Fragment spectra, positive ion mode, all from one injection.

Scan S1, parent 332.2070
88.1124=44 C5H14N+, 118.9215=44,
123.0805=63 C8H11O+, 169.0863=100 C9H13O3+ (loss of C7H17NO3)
-> Tentative composition C16H30NO6+. A better scan would help confirm this. Estimated probability 0.89. It comes off at 2 s. Collision energy 30.

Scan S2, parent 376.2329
59.0601=72, 62.9034=41,
80.1033=43, 82.8806=39,
88.1117=100 C5H14N+, 97.0644=79 C6H9O+,
99.0441=50 C5H7O2+, 101.0595=57 C5H9O2+,
113.0598=62 C6H9O2+, 247.1726=40
-> Tentative composition C18H34NO7+. A better scan would help confirm this. Estimated probability 0.69. It comes off at 2 s. Collision energy 30.

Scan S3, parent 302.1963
87.8818=94, 97.0646=98 C6H9O+,
99.0443=100 C5H7O2+, 244.2902=100
-> Tentative composition C15H28NO5+. Estimated probability 0.85. It comes off at 2 s. Collision energy 30.

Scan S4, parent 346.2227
88.1121=80 C5H14N+, 99.0449=53 C5H7O2+,
113.0599=100 C6H9O2+, 283.1074=51,
312.0587=50
-> Tentative composition C17H32NO6+. A better scan would help confirm this. Estimated probability 0.77. It comes off at 2 s. Collision energy 30.

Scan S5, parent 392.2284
74.0966=30, 88.1122=100,
96.8560=32, 97.0648=67 C6H9O+,
99.0441=66 C5H7O2+, 101.0601=40 C5H9O2+,
113.0594=64 C6H9O2+, 118.9044=31,
135.0117=31, 149.0237=84 C8H5O3+,
150.0274=41, 169.0858=51 C9H13O3+
-> The ion is C18H34NO8+. A better scan would help confirm this. Estimated probability 0.97. The spectrum may be mixed. It comes off at 2 s. Collision energy 30.

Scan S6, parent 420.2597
88.1126=58, 97.0648=100 C6H9O+,
109.9917=52, 113.0594=65 C6H9O2+,
264.9966=51, 325.2678=44
-> Tentative composition C20H38NO8+. A better scan would help confirm this. Estimated probability 0.87. It comes off at 2 s. Collision energy 30.

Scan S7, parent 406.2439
88.1118=100, 113.0589=94 C6H9O2+,
148.8614=65, 310.7267=71
-> Tentative composition C19H36NO8+. A better scan would help confirm this. Estimated probability 0.75. It comes off at 2 s. Collision energy 30.

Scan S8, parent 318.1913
97.0648=91 C6H9O+, 99.0442=100 C5H7O2+,
101.0595=58 C5H9O2+, 113.0598=41 C6H9O2+,
115.0756=68 C6H11O2+, 123.0804=46 C8H11O+ (loss of C7H17NO5),
157.0864=46 C8H13O3+ (loss of C7H15NO3), 169.0857=33 C9H13O3+ (loss of C6H15NO3),
173.0273=29
-> Tentative composition C15H28NO6+. Estimated probability 0.87. It comes off at 2 s. Collision energy 30.

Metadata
Organism or sample type: Caenorhabditis elegans
Acquired on: Thermo Orbitrap ID-X Tribrid
Study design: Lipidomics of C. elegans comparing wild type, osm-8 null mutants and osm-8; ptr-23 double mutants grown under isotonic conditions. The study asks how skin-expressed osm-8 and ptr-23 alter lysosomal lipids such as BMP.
Time: day 1 adult
Material: whole worms (day 1 adults)
Medium: NGM plates with OP50, 51 mM NaCl
Method: positive mode lipidomics, C18
Genotype: osm-8(dr170) mutant
Title: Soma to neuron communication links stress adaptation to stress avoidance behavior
